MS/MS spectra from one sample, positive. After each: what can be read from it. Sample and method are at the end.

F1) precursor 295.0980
295.0956 / 100.0 = C18H15O4+ (precursor)
267.1025 / 59.6 = C17H15O3+
277.0883 / 18.2 = C18H13O3+
221.1011 / 17.5
179.0844 / 13.5
202.0780 / 13.1
225.0894 / 12.7
250.0983 / 10.9
197.0943 / 8.5
173.0601 / 8.2 = C11H9O2+
254.0986 / 8.2
116.9531 / 8.0
268.1055 / 7.6
278.0868 / 7.1
164.0668 / 6.7
249.0976 / 6.5
207.0800 / 6.2 = C15H11O+
228.8936 / 6.2
Tentative composition C18H15O4+. RT 3.1 min.

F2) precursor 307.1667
307.1637 / 100.0 = C16H23N2O4+ (precursor)
289.1550 / 95.8 = C16H21N2O3+
150.0554 / 47.3 = C8H8NO2+
138.0954 / 34.3
122.0597 / 32.3 = C7H8NO+
290.1449 / 29.9
202.1206 / 24.0
140.1042 / 20.6
164.0750 / 14.2
97.0643 / 13.7 = C6H9O+
216.1383 / 11.5 = C14H18NO+
174.0890 / 10.0
292.1403 / 9.8
262.1421 / 9.6
180.1041 / 8.8
184.1144 / 8.6
188.1467 / 8.6
245.1408 / 8.6
Tentative composition C16H23N2O4+. RT 3.2 min.

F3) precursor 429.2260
429.2255 / 100.0 = C21H29N6O4+ (precursor)
304.1414 / 83.5 = C14H18N5O3+
305.1444 / 20.7
286.1321 / 14.8
245.0905 / 9.3
261.1341 / 6.2 = C13H17N4O2+
202.1022 / 5.7
219.1103 / 5.0 = C7H15N4O4+
220.1217 / 4.8
287.1214 / 4.6
306.1401 / 4.5
262.1208 / 3.8
Tentative composition C21H29N6O4+. RT 3.1 min.

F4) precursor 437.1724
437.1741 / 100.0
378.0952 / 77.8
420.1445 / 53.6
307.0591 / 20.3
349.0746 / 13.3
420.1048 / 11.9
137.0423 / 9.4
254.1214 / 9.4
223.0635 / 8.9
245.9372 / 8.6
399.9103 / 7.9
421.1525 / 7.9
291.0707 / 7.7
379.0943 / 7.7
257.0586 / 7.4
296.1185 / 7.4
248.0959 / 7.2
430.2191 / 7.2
Tentative composition C24H25N2O6+. This scan alone may not settle the call. RT 3.2 min.

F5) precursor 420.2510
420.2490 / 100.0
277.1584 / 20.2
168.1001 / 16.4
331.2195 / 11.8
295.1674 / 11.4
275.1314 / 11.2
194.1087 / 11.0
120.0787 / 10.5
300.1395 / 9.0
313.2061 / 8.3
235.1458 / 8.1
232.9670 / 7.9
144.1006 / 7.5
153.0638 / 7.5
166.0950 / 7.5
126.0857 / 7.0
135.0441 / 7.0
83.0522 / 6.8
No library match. No confident formula. RT 3.0 min.

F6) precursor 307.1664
289.1578 / 100.0 = C16H21N2O3+
290.1405 / 51.9 = C16H20NO4+
307.1653 / 46.3 = C16H23N2O4+ (precursor)
244.1377 / 25.3
122.0611 / 21.2 = C7H8NO+
272.1302 / 16.5 = C16H18NO3+
202.1252 / 14.3
108.0453 / 13.8 = C6H6NO+
150.0542 / 13.0 = C8H8NO2+
151.0585 / 8.9
138.0871 / 8.4
291.1400 / 8.4
140.1087 / 7.9 = C8H14NO+
152.0745 / 7.7
164.0674 / 7.1
203.1206 / 6.5
174.0873 / 5.7
262.1454 / 5.3 = C15H20NO3+
Likely formula C16H22N2O4 ([M+H]+, ion C16H23N2O4+). RT 3.2 min.

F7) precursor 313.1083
295.0969 / 100.0 = C18H15O4+
267.1004 / 45.5 = C17H15O3+
296.1003 / 37.2
253.0867 / 34.8 = C16H13O3+
313.1038 / 21.0
249.0928 / 19.9 = C17H13O2+
225.0916 / 16.6 = C15H13O2+
211.0793 / 15.6
221.0954 / 14.2 = C16H13O+
271.0927 / 14.2
149.0613 / 13.6 = C9H9O2+
210.0658 / 13.1
207.0862 / 12.2
131.0502 / 9.4 = C9H7O+
250.0985 / 9.2
203.0507 / 9.0
268.1084 / 8.8
128.0077 / 7.6
Likely formula C18H16O5 ([M+H]+, ion C18H17O5+). RT 3.1 min.

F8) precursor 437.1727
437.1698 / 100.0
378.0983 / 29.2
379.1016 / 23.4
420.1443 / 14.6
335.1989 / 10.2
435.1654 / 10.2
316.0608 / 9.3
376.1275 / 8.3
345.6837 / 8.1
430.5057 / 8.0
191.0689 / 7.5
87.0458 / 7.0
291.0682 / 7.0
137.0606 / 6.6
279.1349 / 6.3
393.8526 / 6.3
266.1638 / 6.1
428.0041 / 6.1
Tentative composition C24H25N2O6+. This scan alone may not settle the call. RT 3.2 min.

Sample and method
Sample origin: Homo sapiens
Mass spectrometer: impact
Study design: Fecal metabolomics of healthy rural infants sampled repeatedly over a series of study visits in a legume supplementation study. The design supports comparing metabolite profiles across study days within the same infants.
Run details: time: day 0; material: feces; extract: ethanol-water (9:1); method: C18 reverse phase, ESI positive, Maxis Impact HD; clinical group: healthy
Dataset: Malawi Legume Study
Keywords: Stool, metabolomics
